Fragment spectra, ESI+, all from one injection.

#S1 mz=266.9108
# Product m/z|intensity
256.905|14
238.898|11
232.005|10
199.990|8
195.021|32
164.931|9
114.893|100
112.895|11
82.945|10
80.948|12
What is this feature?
Likely inorganic or metal-containing ion. tR 0.2 min.

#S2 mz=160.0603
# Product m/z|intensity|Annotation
132.065|55|C5H10NO3+ (CO lost)
130.086|12|
116.047|100|
114.055|19|C5H8NO2+ (CH2O2 lost)
90.977|20|
88.039|15|C3H6NO2+ (C3H4O2 lost)
86.060|38|C4H8NO+ (C2H2O3 lost)
84.081|21|
74.060|13|C3H8NO+ (C3H2O3 lost)
70.065|23|C4H8N+ (C2H2O4 lost)
Identity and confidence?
The ion is C6H10NO4+. A better scan would help confirm this. tR 0.2 min.

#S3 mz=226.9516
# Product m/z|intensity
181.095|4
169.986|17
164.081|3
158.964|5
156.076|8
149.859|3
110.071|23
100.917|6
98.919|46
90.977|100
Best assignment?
Likely inorganic or metal-containing ion. tR 0.2 min.

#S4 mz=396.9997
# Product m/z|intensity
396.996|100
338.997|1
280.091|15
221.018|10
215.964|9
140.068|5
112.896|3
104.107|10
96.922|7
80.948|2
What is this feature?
Low-mass fragments fit 104.107 C5H14NO+. Often a marker: 104.107 (choline); isomers are possible. Formula: undetermined. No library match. tR 0.3 min.

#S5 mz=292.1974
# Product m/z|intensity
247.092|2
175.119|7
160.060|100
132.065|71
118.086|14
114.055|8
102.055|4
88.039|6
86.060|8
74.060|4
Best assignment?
Low-mass fragments fit 88.039 C3H6NO2+, 86.060 C4H8NO+. Formula: undetermined. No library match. tR 0.3 min.

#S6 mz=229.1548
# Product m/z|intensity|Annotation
229.155|100|C11H21N2O3+ precursor
186.106|4|
183.113|5|C9H15N2O2+ (C2H6O lost)
142.086|16|C7H12NO2+ (C4H9NO lost)
127.032|9|
84.044|3|C4H6NO+ (C7H15NO2 lost)
83.060|6|C4H7N2+ (C7H14O3 lost)
72.081|6|C4H10N+ (C7H11NO3 lost)
70.065|14|C4H8N+ (C7H13NO3 lost)
60.081|5|C3H10N+ (C8H11NO3 lost)
Best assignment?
The ion is C11H21N2O3+. A better scan would help confirm this. tR 0.4 min.
Candidates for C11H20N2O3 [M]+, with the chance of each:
  Tmap, CC(C(=O)N1CCCC1C(=O)[O-])[N+](C)(C)C, p=0.30
  not listed, p=0.70

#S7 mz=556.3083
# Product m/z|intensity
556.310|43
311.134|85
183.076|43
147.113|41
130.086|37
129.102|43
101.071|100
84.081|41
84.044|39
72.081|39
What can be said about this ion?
Low-mass fragments fit 147.113 C6H15N2O2+, 130.086 C6H12NO2+, 129.102 C6H13N2O+, 101.071 C4H9N2O+, 84.081 C5H10N+, 84.044 C4H6NO+, 72.081 C4H10N+. Often a marker: 84.081 (lysine or pipecolate immonium), 84.044 (glutamate or glutamine fragment); isomers are possible. Formula: undetermined. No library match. tR 0.5 min.

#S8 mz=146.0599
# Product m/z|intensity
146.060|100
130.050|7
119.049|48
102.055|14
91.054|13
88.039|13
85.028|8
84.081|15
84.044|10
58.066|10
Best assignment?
Best ion formula, uncertain: C9H8NO+. tR 0.5 min.

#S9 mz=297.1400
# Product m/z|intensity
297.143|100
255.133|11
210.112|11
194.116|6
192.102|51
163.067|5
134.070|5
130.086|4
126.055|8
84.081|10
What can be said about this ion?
Low-mass fragments fit 130.086 C6H12NO2+, 126.055 C6H8NO2+, 84.081 C5H10N+. Often a marker: 84.081 (lysine or pipecolate immonium); isomers are possible. Formula: undetermined. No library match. tR 0.6 min.

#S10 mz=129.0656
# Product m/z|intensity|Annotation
129.066|100|C5H9N2O2+ precursor
120.023|4|
102.055|10|C4H8NO2+ (HCN lost)
97.008|21|
84.081|24|
84.044|34|C4H6NO+ (CH3NO lost)
72.045|7|C3H6NO+ (C2H3NO lost)
56.965|4|
56.050|21|C3H6N+ (C2H3NO2 lost)
55.935|9|
Best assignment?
Best ion formula, uncertain: C5H9N2O2+. This spectrum alone may not be enough to confirm it. tR 0.7 min.

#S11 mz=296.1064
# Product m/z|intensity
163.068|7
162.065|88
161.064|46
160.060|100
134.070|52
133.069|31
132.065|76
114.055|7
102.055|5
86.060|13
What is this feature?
Low-mass fragments fit 132.065 C5H10NO3+, 114.055 C5H8NO2+, 86.060 C4H8NO+. Formula: undetermined. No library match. tR 0.8 min.

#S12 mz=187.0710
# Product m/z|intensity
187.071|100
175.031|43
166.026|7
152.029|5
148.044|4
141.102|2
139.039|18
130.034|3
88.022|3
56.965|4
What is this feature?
Low-mass fragments fit 139.039 C7H7O3+. Formula: undetermined. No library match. tR 0.8 min.

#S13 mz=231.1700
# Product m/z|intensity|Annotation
231.169|5|C11H23N2O3+ precursor
185.012|17|
173.081|8|
167.002|16|
144.102|4|C7H14NO2+ (C4H9NO lost)
132.101|4|
86.096|86|C5H12N+ (C6H11NO3 lost)
85.028|100|C4H5O2+ (C7H18N2O lost)
72.081|48|C4H10N+ (C7H13NO3 lost)
60.081|6|C3H10N+ (C8H13NO3 lost)
Best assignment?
Likely formula C11H22N2O3 ([M+H]+, ion C11H23N2O3+). Class: Carboxylic acids and derivatives. tR 0.8 min.
Candidates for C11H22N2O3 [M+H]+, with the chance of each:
  Valylleucine, CC(C)CC(NC(=O)C(N)C(C)C)C(=O)O, p=0.07
  ValylIsoleucine, CCC(C)C(NC(=O)C(N)C(C)C)C(=O)O, p=0.07
  not listed, p=0.86

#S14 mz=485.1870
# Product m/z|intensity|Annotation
227.102|17|C10H15N2O4+
216.119|7|
116.070|100|C5H10NO2+
102.055|13|C4H8NO2+
85.888|6|
70.065|12|C4H8N+
64.900|6|
52.031|6|
52.022|6|
Best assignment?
Best ion formula, uncertain: C20H29N4O10+. tR 0.9 min.

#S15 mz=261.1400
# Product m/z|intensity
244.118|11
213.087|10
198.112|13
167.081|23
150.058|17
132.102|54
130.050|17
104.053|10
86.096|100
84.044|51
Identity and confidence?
Low-mass fragments fit 132.102 C6H14NO2+. Formula: undetermined. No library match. tR 1.0 min.

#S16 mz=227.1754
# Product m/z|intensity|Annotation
227.176|34|C12H23N2O2+ precursor
209.165|24|C12H21N2O+ (H2O lost)
141.936|4|
100.112|100|C6H14N+ (C6H9NO2 lost)
55.055|6|C4H7+ (C8H16N2O2 lost)
Annotation?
Likely formula C12H22N2O2 ([M+H]+, ion C12H23N2O2+). tR 1.2 min.

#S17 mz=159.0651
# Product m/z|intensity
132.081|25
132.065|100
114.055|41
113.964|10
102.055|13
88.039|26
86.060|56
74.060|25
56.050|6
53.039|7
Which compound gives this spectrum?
Low-mass fragments fit 114.055 C5H8NO2+, 102.055 C4H8NO2+, 88.039 C3H6NO2+, 86.060 C4H8NO+, 56.050 C3H6N+, 53.039 C4H5+. Formula: undetermined. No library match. tR 1.3 min.

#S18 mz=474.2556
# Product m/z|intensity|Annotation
447.936|6|
357.179|8|
329.180|10|
286.138|33|
189.123|7|C8H17N2O3+
187.070|7|C7H11N2O4+
171.112|8|C8H15N2O2+
159.077|23|C6H11N2O3+
86.096|100|C5H12N+
72.081|5|C4H10N+
Best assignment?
Tentatively CC(C)CC(N)C(=O)NC(C)C(=O)NCC(=O)NC(CC(=O)O)C(=O)NC(C(=O)O)C(C)C or a related isomer (C20H35N5O8, [M+H]+). Class: Polypeptides. tR 2.0 min.

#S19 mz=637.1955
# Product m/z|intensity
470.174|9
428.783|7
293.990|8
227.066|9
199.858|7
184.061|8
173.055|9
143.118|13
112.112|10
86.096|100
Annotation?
Low-mass fragments fit 173.055 C6H9N2O4+, 143.118 C7H15N2O+, 112.112 C7H14N+, 86.096 C5H12N+. Often a marker: 86.096 (leucine or isoleucine immonium); isomers are possible. Formula: undetermined. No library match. tR 2.0 min.

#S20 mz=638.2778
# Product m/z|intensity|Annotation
299.135|14|C12H19N4O5+
281.121|4|
242.113|14|C10H16N3O4+
224.103|17|C10H14N3O3+
214.082|5|C8H12N3O4+
172.107|10|
155.081|35|C7H11N2O2+
145.061|4|C5H9N2O3+
127.087|16|C6H11N2O+
70.065|100|C4H8N+
Best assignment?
Likely formula C27H39N7O11 ([M+H]+, ion C27H40N7O11+). Class: Polypeptides. tR 2.2 min.

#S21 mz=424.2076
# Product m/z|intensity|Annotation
275.103|5|C14H15N2O4+ (C6H15NO3 lost)
265.118|38|C13H17N2O4+ (C7H13NO3 lost)
247.108|49|C13H15N2O3+ (C7H15NO4 lost)
220.097|6|C12H14NO3+
202.086|6|C12H12NO2+
136.076|100|C8H10NO+
132.102|76|C6H14NO2+
102.055|5|C4H8NO2+
86.096|76|C5H12N+
84.044|15|C4H6NO+
Identity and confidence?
Tentatively Glu-Leu-Tyr, CC(C)CC(NC(=O)C(N)CCC(=O)O)C(=O)NC(Cc1ccc(O)cc1)C(=O)O or a related isomer (C20H29N3O7, [M+H]+). Class: Polypeptides. tR 2.5 min.

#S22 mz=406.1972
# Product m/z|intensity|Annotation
247.108|58|C13H15N2O3+ (C7H13NO3 lost)
136.076|66|C8H10NO+
132.102|59|C6H14NO2+
87.099|7|
86.096|100|C5H12N+
Identity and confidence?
Likely formula C20H27N3O6 ([M+H]+, ion C20H28N3O6+). tR 2.5 min.

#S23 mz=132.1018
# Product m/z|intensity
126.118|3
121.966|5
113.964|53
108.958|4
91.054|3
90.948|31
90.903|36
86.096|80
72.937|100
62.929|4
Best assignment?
Likely formula C6H13NO2 ([M+H]+, ion C6H14NO2+). Much of the strong signal is not assigned to this ion. tR 2.5 min.

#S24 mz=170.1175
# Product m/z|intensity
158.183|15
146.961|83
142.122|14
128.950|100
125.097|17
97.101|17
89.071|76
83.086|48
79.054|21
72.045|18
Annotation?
The ion is C9H16NO2+. tR 2.6 min.

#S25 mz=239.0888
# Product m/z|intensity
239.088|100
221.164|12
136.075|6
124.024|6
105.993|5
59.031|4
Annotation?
The ion is C10H16NaO5+. This ion alone may not settle the call. tR 2.8 min.

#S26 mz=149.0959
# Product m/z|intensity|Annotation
149.096|100|C10H13O+ precursor
133.032|25|
121.101|13|C9H13+ (CO lost)
121.029|13|
107.085|8|C8H11+ (C2H2O lost)
104.053|22|
93.070|53|C7H9+ (C3H4O lost)
79.054|17|C6H7+ (C4H6O lost)
56.050|21|
55.018|8|C3H3O+ (C7H10 lost)
Identity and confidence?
The ion is C10H13O+. A better scan would help confirm this. tR 2.9 min.

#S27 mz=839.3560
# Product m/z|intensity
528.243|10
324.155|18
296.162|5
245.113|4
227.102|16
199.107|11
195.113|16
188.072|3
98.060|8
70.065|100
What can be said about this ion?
Low-mass fragments fit 98.060 C5H8NO+, 70.065 C4H8N+. Often a marker: 70.065 (proline immonium); isomers are possible. Formula: undetermined. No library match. tR 3.2 min.

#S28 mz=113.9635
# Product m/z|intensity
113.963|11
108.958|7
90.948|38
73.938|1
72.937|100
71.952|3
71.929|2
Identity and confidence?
Reads as iron adduct ion (FeC2H4NO+). tR 3.2 min.

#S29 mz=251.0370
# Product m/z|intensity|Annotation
251.037|53|C12H11O4S+ precursor
226.249|6|
204.101|9|
156.995|100|C6H5O3S+ (piece *S(=O)(=O)c1ccc(O)cc1)
111.044|12|C6H7O2+ (C6H4O2S lost)
109.028|27|C6H5O2+ (C6H6O2S lost)
65.039|5|C5H5+ (C7H6O4S lost)
Which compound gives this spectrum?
[M+H]+ of C12H10O4S, probably Bisphenol S, O=S(=O)(c1ccc(O)cc1)c1ccc(O)cc1. Class: Benzene and substituted derivatives. tR 3.4 min.
Candidates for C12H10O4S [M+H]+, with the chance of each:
  Bisphenol S, O=S(=O)(c1ccc(O)cc1)c1ccc(O)cc1, p=0.76
  not listed, p=0.24

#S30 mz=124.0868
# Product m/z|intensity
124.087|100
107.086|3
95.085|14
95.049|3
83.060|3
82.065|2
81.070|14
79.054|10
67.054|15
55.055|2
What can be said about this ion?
Likely formula C6H9N3 ([M+H]+, ion C6H10N3+). tR 3.4 min.

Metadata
Organism or sample type: Mus musculus
Mass spectrometer: Q Exactive
Preparation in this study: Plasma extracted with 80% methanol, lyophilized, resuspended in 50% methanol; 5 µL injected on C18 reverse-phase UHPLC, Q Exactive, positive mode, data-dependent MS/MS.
Study design: Male C57BL/6N mice were immunized with heat-killed Mycobacterium vaccae or vehicle, then exposed to normal light:dark cycles or chronic disruption of rhythms, followed by acute social defeat or home cage control. Plasma metabolome was profiled by LC-MS/MS on day 64.
Strain: C57BL/6N
Setting: chronic disruption of rhythms
Treatment: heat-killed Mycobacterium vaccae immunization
Time: day 64
Latitude and longitude as deposited: 40.10 N, 107.25 W
Material: blood plasma
Method: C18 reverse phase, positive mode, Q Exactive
Social defeat: yes
Data set: ONR Primary - plasma
Tags: GNPS, sleep, metabolomics
Repository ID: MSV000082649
